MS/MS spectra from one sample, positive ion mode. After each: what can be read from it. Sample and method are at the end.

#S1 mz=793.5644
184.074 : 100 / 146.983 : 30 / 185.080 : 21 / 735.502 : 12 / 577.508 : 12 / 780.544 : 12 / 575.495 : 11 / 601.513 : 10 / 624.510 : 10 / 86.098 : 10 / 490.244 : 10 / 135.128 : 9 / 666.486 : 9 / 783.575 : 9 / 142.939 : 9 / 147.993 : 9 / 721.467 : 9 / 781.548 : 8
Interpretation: Low-mass fragments fit 86.098 C5H12N+. No formula scored well. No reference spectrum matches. Elutes at 475 s.

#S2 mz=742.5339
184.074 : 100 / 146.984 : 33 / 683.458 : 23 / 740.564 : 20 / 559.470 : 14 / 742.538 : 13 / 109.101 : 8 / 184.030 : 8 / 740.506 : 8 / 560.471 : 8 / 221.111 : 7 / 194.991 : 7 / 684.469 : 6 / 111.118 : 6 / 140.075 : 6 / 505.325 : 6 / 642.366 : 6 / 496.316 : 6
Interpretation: Tentative composition C41H77NO8P+. Elutes at 432 s.
Fragment ions: 742.538 C41H77NO8P+ (precursor) | 560.471 C35H62NO4+ | 184.074 C5H15NO4P+ | 146.984 C4H4O4P+ | 111.118 C8H15+ | 109.101 C8H13+

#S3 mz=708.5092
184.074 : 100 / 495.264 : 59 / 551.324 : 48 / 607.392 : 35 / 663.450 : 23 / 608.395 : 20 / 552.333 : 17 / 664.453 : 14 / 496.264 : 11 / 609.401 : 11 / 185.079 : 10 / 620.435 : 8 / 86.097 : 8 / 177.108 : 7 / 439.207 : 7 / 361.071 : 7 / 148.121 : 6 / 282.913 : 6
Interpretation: Losses from the precursor: C2H7N to 663.450. Low-mass fragments fit 86.097 C5H12N+. No formula scored well. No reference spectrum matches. Elutes at 447 s.

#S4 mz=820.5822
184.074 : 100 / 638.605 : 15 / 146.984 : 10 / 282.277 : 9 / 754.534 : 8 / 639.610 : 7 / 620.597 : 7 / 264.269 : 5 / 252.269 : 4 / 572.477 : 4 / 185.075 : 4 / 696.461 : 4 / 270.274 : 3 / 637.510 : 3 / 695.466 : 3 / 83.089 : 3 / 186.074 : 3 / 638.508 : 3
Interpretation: Likely formula C47H82NO8P ([M+H]+, ion C47H83NO8P+). Likely class: Glycerophospholipids. Estimated probability 0.93. Elutes at 395 s.
Fragment ions: 754.534 C42H77NO8P+ (C5H6 lost) | 639.610 C44H79O2+ | 620.597 C40H78NO3+ | 282.277 C18H36NO+ | 264.269 C18H34N+ | 252.269 C17H34N+ | 146.984 C4H4O4P+

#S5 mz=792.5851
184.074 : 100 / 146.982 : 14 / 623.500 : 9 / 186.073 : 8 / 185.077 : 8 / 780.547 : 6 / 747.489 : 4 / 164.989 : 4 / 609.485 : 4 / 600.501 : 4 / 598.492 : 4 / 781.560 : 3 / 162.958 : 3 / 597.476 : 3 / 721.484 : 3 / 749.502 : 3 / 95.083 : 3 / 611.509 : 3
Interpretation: A weak lead: PC O-38:6, C46H82NO7P, [M+H]+. Estimated probability 0.59. Elutes at 479 s.
Fragment ions: 184.074 C5H15NO4P+

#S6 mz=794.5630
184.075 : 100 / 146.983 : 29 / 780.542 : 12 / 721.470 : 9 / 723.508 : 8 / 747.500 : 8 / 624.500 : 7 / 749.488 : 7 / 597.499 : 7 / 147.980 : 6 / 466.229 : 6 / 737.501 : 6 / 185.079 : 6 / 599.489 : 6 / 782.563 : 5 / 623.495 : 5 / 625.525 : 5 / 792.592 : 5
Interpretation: Likely formula C45H80NO8P ([M+H]+, ion C45H81NO8P+). Estimated probability 0.76. Elutes at 477 s.
Fragment ions: 723.508 C45H72O5P+ (H9NO3 lost) | 625.525 C41H69O4+ | 147.980 C3H3NO4P+

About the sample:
Organism or sample type: Mus musculus
MS platform: impact
Study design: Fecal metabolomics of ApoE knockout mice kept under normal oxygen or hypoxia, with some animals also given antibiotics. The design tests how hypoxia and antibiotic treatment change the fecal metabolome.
Sample metadata: material: feces; genotype: ApoE knockout
Data set: ApoE-Knockout Mice Hypoxia Antibiotics
